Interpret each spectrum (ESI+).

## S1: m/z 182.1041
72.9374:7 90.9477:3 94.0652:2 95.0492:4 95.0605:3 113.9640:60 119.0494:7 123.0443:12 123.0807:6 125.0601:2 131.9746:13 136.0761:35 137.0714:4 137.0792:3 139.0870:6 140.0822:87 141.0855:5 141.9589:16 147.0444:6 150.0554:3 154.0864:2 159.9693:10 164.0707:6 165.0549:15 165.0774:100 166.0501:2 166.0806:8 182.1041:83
Ion C7H12N5O+, likely [M+H]+ of C7H11N5O; structure open. Retention 35 s.
Fragment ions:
182.1041 precursor
165.0774 C7H9N4O+
140.0822 C6H10N3O+
Chance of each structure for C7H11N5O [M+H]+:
6-Methyltetrahydropterin, CC1CNc2[nH]c(N)nc(=O)c2N1 (0.38)
Cc1cnc(N=C(N)N)c(=O)n1C (in silico) (0.06)
not listed (0.56)

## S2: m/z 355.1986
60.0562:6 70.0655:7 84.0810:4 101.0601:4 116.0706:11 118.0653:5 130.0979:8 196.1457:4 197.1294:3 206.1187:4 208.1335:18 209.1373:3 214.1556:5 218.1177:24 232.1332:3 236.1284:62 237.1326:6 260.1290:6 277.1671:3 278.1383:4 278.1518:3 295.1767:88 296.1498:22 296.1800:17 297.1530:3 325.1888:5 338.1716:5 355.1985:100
Precursor loses C2H4O2 to 295.1767. Formula candidates: C16H27N4O5+ (94% of fragment height). Top candidate: [M+H]+ of C16H26N4O5. Under C16H27N4O5+: fragments: 338.1716 C16H24N3O5+, 325.1888 C15H25N4O4+, 296.1498 C15H22NO5+, 295.1767 C14H23N4O3+, 278.1383 C15H20NO4+, 260.1290 C15H18NO3+, 236.1284 C13H18NO3+, 218.1177 C13H16NO2+, 214.1556 C10H20N3O2+, 208.1335 C12H18NO2+, 206.1187 C12H16NO2+, 196.1457 C10H18N3O+, 130.0979 C5H12N3O+, 118.0653 C8H8N+, 116.0706 C5H10NO2+, 101.0601 C5H9O2+, 84.0810 C5H10N+, 70.0655 C4H8N+. Retention 89 s.

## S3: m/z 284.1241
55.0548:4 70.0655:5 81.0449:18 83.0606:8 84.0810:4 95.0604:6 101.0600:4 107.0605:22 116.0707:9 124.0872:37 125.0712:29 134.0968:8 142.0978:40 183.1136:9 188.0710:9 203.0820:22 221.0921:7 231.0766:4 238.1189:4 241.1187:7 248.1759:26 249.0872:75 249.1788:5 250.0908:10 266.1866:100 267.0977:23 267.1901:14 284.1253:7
Ion formula probably C12H18N3O5+. Retention 49 s.
Fragment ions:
284.1253 precursor
267.0977 C12H15N2O5+
249.0872 C12H13N2O4+
241.1187 C11H17N2O4+
238.1189 C11H16N3O3+
231.0766 C12H11N2O3+
221.0921 C11H13N2O3+
203.0820 C11H11N2O2+
188.0710 C11H10NO2+
183.1136 C9H15N2O2+
142.0978 C6H12N3O+
134.0968 C9H12N+
125.0712 C6H9N2O+
124.0872 C6H10N3+
116.0707 C5H10NO2+
107.0605 C6H7N2+
95.0604 C5H7N2+
84.0810 C5H10N+
83.0606 C4H7N2+
81.0449 C4H5N2+
70.0655 C4H8N+
55.0548 C4H7+

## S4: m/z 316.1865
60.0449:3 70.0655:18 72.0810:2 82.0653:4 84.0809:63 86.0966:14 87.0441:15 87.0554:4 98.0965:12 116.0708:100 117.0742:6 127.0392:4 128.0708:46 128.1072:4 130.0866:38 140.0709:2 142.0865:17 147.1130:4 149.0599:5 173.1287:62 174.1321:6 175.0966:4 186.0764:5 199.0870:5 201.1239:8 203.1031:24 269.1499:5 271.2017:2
Tentatively Leu-Ser-Pro, CC(C)CC(N)C(=O)NC(CO)C(=O)N1CCCC1C(=O)O or a related isomer (C14H25N3O5, [M+H]+). Class: Carboxylic acids and derivatives. Retention 79 s.
Fragment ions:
269.1499 C13H21N2O4+
203.1031 C8H15N2O4+
201.1239 C9H17N2O3+
199.0870 C12H11N2O+
186.0764 C8H12NO4+
173.1287 C8H17N2O2+
149.0599 C9H9O2+
147.1130 C6H15N2O2+
142.0865 C7H12NO2+
130.0866 C6H12NO2+
128.1072 C7H14NO+
128.0708 C6H10NO2+
116.0708 C5H10NO2+
98.0965 C6H12N+
87.0554 C3H7N2O+
87.0441 C4H7O2+
86.0966 C5H12N+
84.0809 C5H10N+
82.0653 C5H8N+
70.0655 C4H8N+

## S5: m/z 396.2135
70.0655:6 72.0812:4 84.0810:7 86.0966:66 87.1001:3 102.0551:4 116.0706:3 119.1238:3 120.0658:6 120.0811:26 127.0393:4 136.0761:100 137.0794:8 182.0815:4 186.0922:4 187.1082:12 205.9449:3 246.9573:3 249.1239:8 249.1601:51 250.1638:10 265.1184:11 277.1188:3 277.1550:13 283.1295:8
Tentatively Leu-Tyr-Thr, CC(C)CC(N)C(=O)NC(Cc1ccc(O)cc1)C(=O)NC(C(=O)O)C(C)O or a related isomer (C19H29N3O6, [M+H]+). Retention 85 s.
Fragment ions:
283.1295 C13H19N2O5+
277.1550 C15H21N2O3+
265.1184 C13H17N2O4+
249.1601 C14H21N2O2+
249.1239 C13H17N2O3+
187.1082 C8H15N2O3+
182.0815 C9H12NO3+
136.0761 C8H10NO+
120.0811 C8H10N+
120.0658 C4H10NO3+
102.0551 C4H8NO2+
86.0966 C5H12N+
84.0810 C5H10N+
70.0655 C4H8N+

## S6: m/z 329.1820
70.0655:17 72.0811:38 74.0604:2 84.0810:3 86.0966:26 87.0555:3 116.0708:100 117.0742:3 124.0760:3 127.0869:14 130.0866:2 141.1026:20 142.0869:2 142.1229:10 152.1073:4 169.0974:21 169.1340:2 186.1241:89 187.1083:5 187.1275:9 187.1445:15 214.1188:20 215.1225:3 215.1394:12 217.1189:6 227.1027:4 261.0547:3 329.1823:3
Tentatively Asn-Val-Pro, CC(C)C(NC(=O)C(N)CC(N)=O)C(=O)N1CCCC1C(=O)O or a related isomer (C14H24N4O5, [M+H]+). Class: Carboxylic acids and derivatives. Retention 65 s.
Fragment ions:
329.1823 precursor
217.1189 C9H17N2O4+
215.1394 C10H19N2O3+
214.1188 C9H16N3O3+
187.1445 C9H19N2O2+
187.1083 C8H15N2O3+
186.1241 C8H16N3O2+
169.0974 C8H13N2O2+
142.1229 C8H16NO+
141.1026 C7H13N2O+
127.0869 C6H11N2O+
116.0708 C5H10NO2+
86.0966 C5H12N+
72.0811 C4H10N+
70.0655 C4H8N+
Chance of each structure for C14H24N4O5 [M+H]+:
Asn-Val-Pro, CC(C)C(NC(=O)C(N)CC(N)=O)C(=O)N1CCCC1C(=O)O (0.67)
not listed (0.33)

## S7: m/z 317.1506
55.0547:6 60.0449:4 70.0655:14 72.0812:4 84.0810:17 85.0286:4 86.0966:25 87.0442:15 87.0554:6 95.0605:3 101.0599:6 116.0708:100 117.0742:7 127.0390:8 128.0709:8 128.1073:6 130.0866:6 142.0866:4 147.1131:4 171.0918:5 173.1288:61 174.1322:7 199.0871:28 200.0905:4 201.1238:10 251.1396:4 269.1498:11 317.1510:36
By mass alone: 130.0866 C6H12NO2+, 128.1073 C7H14NO+, 128.0709 C6H10NO2+, 127.0390 C6H7O3+, 116.0708 C5H10NO2+, 101.0599 C5H9O2+, 87.0554 C3H7N2O+, 87.0442 C4H7O2+, 86.0966 C5H12N+, 84.0810 C5H10N+, 70.0655 C4H8N+, 55.0547 C4H7+. Commonly read as 86.0966 (leucine or isoleucine immonium), 84.0810 (lysine or pipecolate immonium), though other structures fit. Formula candidates: C17H21N2O4+ (93% of fragment height). Retention 78 s.

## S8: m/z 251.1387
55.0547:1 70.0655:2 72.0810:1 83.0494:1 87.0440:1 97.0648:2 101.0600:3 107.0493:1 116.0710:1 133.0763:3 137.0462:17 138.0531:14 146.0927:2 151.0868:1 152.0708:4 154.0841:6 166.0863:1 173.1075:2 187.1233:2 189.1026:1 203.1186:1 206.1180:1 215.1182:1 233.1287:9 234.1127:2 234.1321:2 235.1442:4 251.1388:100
Composition C13H19N2O3+; not identified further. A better scan would help confirm this. Retention 45 s.

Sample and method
Source: Homo sapiens
Mass spectrometer: Q Exactive
Study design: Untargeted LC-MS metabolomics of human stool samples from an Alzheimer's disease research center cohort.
Material: stool
Study: U19 Stanford ADRC Samples
MassIVE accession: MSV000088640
